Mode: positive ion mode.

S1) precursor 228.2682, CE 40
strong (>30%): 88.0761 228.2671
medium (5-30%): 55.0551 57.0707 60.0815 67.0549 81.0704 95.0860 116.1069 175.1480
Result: Fragments with one fitting formula: 60.0815 C3H10N+, 57.0707 C4H9+. No formula scored well. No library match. The spectrum may be mixed. Eluted at 48 s.

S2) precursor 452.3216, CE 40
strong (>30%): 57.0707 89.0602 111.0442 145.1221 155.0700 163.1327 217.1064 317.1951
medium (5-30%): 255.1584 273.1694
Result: [M+NH4]+ of C22H42O8, probably Bis[2-(2-butoxyethoxy)ethyl] hexandioate, CCCCOCCOCCOC(=O)CCCCC(=O)OCCOCCOCCCC. Eluted at 50 s.
Ranked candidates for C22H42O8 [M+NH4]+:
- Bis[2-(2-butoxyethoxy)ethyl] hexandioate, CCCCOCCOCCOC(=O)CCCCC(=O)OCCOCCOCCCC (0.71)
- bis[2-(2-butoxyethoxy)ethyl] 2-propylpropanedioate, CCCCOCCOCCOC(=O)C(CCC)C(=O)OCCOCCOCCCC (0.03)
- not listed (0.26)
Annotated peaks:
- 57.0707 C4H9+ (*CCCC)
- 89.0602 C4H9O2+
- 111.0442 C6H7O2+
- 145.1221 C8H17O2+ (*CCOCCOCCCC)
- 155.0700 C8H11O3+
- 163.1327 C8H19O3+ (*OCCOCCOCCCC)
- 217.1064 C10H17O5+

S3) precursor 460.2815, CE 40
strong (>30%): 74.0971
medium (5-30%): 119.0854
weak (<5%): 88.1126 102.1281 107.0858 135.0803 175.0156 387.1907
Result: Tentatively the lipid CAR 18:3 (C25H43NO4, [M+K]+). This ion alone may not settle the call. Eluted at 47 s.
Annotated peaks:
- 74.0971 C4H12N+
- 88.1126 C5H14N+
- 119.0854 C9H11+
- 135.0803 C9H11O+

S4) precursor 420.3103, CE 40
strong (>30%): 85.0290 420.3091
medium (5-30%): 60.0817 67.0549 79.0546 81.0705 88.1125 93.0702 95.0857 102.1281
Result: Tentatively the lipid CAR 18:4 (C25H41NO4, [M+H]+). Eluted at 51 s.
Annotated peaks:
- 60.0817 C3H10N+
- 67.0549 C5H7+
- 79.0546 C6H7+
- 81.0705 C6H9+
- 85.0290 C4H5O2+
- 88.1125 C5H14N+
- 93.0702 C7H9+
- 95.0857 C7H11+
- 102.1281 C6H16N+
- 420.3091 C25H42NO4+ precursor

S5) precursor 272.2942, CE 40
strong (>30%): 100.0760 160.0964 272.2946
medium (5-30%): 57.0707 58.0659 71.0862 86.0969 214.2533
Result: Best ion formula, uncertain: C17H38NO+. Eluted at 48 s.

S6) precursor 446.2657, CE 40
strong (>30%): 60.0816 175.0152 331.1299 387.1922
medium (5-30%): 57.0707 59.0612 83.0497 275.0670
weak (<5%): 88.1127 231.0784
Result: Mass differences fit C3H9N to 387.1922. Fragments with one fitting formula: 83.0497 C5H7O+, 60.0816 C3H10N+, 59.0612 C2H7N2+, 57.0707 C4H9+. No formula scored well. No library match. Eluted at 46 s.

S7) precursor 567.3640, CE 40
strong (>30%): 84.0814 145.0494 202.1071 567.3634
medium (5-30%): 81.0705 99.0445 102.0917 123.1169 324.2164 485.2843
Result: Likely formula C30H50N2O8 ([M+H]+, ion C30H51N2O8+). Eluted at 50 s.
Annotated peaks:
- 81.0705 C6H9+
- 84.0814 C5H10N+
- 99.0445 C5H7O2+
- 102.0917 C5H12NO+
- 123.1169 C9H15+
- 145.0494 C6H9O4+
- 202.1071 C9H16NO4+
- 324.2164 C18H30NO4+
- 485.2843 C24H41N2O8+
- 567.3634 C30H51N2O8+ precursor

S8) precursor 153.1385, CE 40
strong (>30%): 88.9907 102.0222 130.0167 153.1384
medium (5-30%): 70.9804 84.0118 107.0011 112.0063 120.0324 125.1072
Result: Ion formula C9H17N2+; adduct and structure open. This scan alone may not settle the call. Much of the strong signal is not assigned to this ion. The spectrum may be mixed. Eluted at 46 s.

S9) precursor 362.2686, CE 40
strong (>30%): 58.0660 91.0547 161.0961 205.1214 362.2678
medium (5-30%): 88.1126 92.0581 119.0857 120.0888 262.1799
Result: Best ion formula, uncertain: C22H36NO3+. Eluted at 44 s.
Annotated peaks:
- 58.0660 C3H8N+
- 88.1126 C5H14N+
- 91.0547 C7H7+
- 119.0857 C9H11+
- 161.0961 C11H13O+
- 262.1799 C16H24NO2+
- 362.2678 C22H36NO3+ precursor

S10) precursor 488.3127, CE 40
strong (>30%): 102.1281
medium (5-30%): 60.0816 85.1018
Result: Candidate ion formulas, none certain: C25H47NO6P+ 0.71. Top candidate: [M+H]+ of C25H46NO6P. If C25H47NO6P+: fragments: 102.1281 C6H16N+, 85.1018 C6H13+, 60.0816 C3H10N+. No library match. Eluted at 46 s.

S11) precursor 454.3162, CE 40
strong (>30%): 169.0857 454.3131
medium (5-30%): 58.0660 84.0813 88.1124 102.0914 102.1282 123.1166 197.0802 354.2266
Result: Candidate ion formulas, none certain: C25H44NO6+ 0.77. If C25H44NO6+: fragment formulas: 354.2266 C19H32NO5+, 197.0802 C10H13O4+, 169.0857 C9H13O3+, 123.1166 C9H15+, 102.1282 C6H16N+, 102.0914 C5H12NO+, 88.1124 C5H14N+, 84.0813 C5H10N+, 58.0660 C3H8N+. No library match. Eluted at 45 s.

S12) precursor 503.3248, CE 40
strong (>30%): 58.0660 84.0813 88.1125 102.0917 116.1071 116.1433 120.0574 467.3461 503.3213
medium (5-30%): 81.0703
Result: Fragments with one fitting formula: 116.1433 C7H18N+, 88.1125 C5H14N+, 84.0813 C5H10N+, 81.0703 C6H9+, 58.0660 C3H8N+. Commonly read as 84.0813 (lysine or pipecolate immonium), though other structures fit. No formula scored well. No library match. Eluted at 44 s.

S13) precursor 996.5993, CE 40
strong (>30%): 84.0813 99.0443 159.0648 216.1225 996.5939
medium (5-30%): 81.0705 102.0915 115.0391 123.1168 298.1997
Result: Fragments with one fitting formula: 123.1168 C9H15+, 115.0391 C5H7O3+, 84.0813 C5H10N+, 81.0705 C6H9+. Commonly read as 84.0813 (lysine or pipecolate immonium), though other structures fit. No formula scored well. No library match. Eluted at 47 s.

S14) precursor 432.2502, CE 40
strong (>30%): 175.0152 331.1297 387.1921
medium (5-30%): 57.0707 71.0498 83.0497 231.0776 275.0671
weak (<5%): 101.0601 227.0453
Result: Likely the lipid CAR 16:3 (C23H39NO4, [M+K]+). This ion alone may not settle the call. Eluted at 46 s.
Annotated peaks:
- 57.0707 C4H9+
- 71.0498 C4H7O+
- 83.0497 C5H7O+
- 101.0601 C5H9O2+
- 175.0152 C8H8KO2+
- 231.0776 C12H16KO2+
- 331.1297 C17H24KO4+
- 387.1921 C21H32KO4+

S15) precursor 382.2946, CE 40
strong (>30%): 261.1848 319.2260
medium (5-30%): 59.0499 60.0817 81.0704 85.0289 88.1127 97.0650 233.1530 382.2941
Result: Ion formula C22H40NO4+; adduct and structure open. This scan alone may not settle the call. Eluted at 51 s.
Annotated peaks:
- 59.0499 C3H7O+
- 60.0817 C3H10N+
- 81.0704 C6H9+
- 85.0289 C4H5O2+
- 88.1127 C5H14N+
- 97.0650 C6H9O+
- 319.2260 C20H31O3+
- 382.2941 C22H40NO4+ precursor

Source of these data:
Organism or sample type: Mus musculus
MS platform: Thermo Q Exactive Plus Orbitrap
This injection: treatment: sham surgery (control); time: 2 weeks post-surgery; genotype: Fgf21 floxed control (wild type); material: heart; method: positive ion mode, reversed phase C18; chromatography: Reversed phase; ACQUITY UPLC CSH C18 (100 x 2.1mm,1.7um)
Data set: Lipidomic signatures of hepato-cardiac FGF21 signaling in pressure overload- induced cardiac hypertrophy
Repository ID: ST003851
